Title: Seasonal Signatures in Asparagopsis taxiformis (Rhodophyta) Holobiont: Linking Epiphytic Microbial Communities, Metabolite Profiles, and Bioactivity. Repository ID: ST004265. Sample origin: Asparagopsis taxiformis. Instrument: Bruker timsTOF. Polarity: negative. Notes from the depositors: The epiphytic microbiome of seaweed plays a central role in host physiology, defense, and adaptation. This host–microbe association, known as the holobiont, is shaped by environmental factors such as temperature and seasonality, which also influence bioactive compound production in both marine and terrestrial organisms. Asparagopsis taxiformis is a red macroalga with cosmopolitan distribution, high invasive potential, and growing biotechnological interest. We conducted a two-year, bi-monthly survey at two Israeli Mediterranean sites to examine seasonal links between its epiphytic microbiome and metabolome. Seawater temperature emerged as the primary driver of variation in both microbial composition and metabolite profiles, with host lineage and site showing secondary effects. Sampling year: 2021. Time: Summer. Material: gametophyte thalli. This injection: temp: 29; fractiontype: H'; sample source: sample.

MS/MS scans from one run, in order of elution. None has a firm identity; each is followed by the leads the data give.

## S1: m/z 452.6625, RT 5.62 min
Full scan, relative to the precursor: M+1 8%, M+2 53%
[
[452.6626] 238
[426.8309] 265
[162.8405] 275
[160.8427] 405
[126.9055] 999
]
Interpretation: Likely inorganic or metal-containing ion. (p = 0.80)

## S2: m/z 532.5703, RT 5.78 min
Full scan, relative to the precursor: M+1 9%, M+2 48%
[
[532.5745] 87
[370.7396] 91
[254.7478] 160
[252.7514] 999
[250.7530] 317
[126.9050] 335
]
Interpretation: Likely inorganic or metal-containing ion. (p = 0.80)

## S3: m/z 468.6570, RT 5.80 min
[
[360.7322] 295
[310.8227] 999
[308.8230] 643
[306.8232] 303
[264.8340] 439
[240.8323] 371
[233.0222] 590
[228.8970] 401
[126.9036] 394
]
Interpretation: Likely inorganic or metal-containing ion. (p = 0.80)

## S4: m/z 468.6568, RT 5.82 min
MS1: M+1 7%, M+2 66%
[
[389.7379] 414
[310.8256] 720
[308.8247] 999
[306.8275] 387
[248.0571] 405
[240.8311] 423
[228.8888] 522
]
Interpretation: Likely inorganic or metal-containing ion. This scan alone may not settle the call. (p = 0.78)

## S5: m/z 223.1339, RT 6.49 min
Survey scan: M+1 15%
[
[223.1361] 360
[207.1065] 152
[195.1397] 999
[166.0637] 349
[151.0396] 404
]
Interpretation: C13H19O3-; most likely C13H20O3 as [M-H]-. No structure assigned. (p = 0.82).
Fragment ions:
- 151.0396 C8H7O3-
- 166.0637 C9H10O3-•
- 195.1397 C12H19O2-
- 223.1361 C13H19O3- (precursor)

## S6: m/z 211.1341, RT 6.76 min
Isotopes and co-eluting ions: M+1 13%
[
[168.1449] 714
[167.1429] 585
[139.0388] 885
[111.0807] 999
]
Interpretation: Ion formula probably C12H19O3-. This scan alone may not settle the call.

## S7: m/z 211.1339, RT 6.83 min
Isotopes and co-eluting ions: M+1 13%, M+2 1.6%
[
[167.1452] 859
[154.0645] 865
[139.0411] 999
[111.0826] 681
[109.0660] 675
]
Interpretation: C12H19O3-; most likely C12H20O3 as [M-H]-. No structure assigned. This scan alone may not settle the call. (p = 0.92).
Fragment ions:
- 109.0660 C7H9O-
- 111.0826 C7H11O-
- 139.0411 C7H7O3-
- 154.0645 C8H10O3-•

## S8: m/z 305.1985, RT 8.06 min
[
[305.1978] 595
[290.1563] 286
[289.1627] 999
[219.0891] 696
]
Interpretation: Ion formula probably C15H29O6-. This scan alone may not settle the call.

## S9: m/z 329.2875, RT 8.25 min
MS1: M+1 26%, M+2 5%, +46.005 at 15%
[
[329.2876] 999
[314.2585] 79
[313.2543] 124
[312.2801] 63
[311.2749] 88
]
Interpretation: Ion formula probably C20H39O3-. The selected precursor is its M+2 isotope peak.

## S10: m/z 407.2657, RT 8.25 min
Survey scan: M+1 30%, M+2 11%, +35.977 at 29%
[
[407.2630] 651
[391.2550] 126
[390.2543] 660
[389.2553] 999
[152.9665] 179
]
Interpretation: Ion formula probably C20H39O8-. This scan alone may not settle the call. (p = 0.80).
Fragment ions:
- 389.2553 C20H37O7-
- 407.2630 C20H39O8- (precursor)

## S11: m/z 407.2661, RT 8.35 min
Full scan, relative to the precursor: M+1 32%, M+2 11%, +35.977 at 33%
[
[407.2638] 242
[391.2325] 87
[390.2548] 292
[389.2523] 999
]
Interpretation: Ion formula probably C20H39O8-. This scan alone may not settle the call.

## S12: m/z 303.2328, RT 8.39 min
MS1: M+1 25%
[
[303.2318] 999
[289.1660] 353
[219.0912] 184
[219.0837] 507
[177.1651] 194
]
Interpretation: Ion formula probably C20H31O2-.

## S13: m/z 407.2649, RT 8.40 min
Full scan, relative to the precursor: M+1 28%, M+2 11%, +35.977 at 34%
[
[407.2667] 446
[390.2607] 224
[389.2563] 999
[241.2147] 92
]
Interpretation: Ion formula probably C20H39O8-. (p = 0.64).
Fragment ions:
- 389.2563 C20H37O7-
- 407.2667 C20H39O8- (precursor)

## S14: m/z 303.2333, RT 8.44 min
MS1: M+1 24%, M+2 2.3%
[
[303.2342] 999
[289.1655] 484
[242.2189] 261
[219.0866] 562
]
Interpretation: Ion formula probably C20H31O2-. Some main peaks are unassigned, so the spectrum may be mixed.

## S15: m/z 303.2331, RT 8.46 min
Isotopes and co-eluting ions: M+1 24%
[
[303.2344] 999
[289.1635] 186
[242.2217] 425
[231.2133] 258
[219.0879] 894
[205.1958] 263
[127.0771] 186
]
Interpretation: Ion formula probably C20H31O2-.

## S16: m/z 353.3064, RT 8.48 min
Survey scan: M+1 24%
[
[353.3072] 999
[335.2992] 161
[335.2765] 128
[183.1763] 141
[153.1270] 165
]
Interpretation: Composition C22H41O3-; not identified further. This scan alone may not settle the call.

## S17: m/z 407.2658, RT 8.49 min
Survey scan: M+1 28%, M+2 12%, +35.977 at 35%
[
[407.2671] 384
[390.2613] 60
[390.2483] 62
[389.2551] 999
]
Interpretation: Ion formula probably C20H39O8-. This scan alone may not settle the call. (p = 0.80).
Fragment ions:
- 389.2551 C20H37O7-
- 407.2671 C20H39O8- (precursor)

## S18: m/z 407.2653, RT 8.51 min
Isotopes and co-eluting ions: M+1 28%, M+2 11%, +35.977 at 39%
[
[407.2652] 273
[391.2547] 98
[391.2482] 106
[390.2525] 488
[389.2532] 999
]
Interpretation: Ion formula probably C20H39O8-. This scan alone may not settle the call. (p = 0.80).
Fragment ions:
- 389.2532 C20H37O7-
- 407.2652 C20H39O8- (precursor)

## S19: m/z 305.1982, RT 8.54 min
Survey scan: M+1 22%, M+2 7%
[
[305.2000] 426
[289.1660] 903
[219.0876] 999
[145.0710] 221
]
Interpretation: Ion formula probably C15H29O6-. This scan alone may not settle the call. (p = 0.79).
Fragment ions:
- 219.0876 C9H15O6-
- 289.1660 C14H25O6-
- 305.2000 C15H29O6- (precursor)

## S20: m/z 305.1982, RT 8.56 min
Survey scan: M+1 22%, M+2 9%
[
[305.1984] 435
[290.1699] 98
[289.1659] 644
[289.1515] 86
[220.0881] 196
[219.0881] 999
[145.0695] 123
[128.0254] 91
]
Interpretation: Ion formula probably C15H29O6-. This scan alone may not settle the call. (p = 0.79).
Fragment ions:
- 219.0881 C9H15O6-
- 289.1659 C14H25O6-
- 305.1984 C15H29O6- (precursor)

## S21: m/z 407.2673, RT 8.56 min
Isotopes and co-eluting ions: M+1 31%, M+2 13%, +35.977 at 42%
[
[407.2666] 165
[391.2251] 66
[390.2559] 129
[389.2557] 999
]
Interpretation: Ion formula probably C20H39O8-. This scan alone may not settle the call. (p = 0.79).
Fragment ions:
- 389.2557 C20H37O7-
- 407.2666 C20H39O8- (precursor)

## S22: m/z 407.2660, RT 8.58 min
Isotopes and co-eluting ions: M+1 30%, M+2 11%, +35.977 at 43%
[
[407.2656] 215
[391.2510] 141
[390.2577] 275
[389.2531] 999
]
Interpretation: Ion formula probably C20H39O8-. This scan alone may not settle the call. (p = 0.79).
Fragment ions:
- 389.2531 C20H37O7-
- 407.2656 C20H39O8- (precursor)
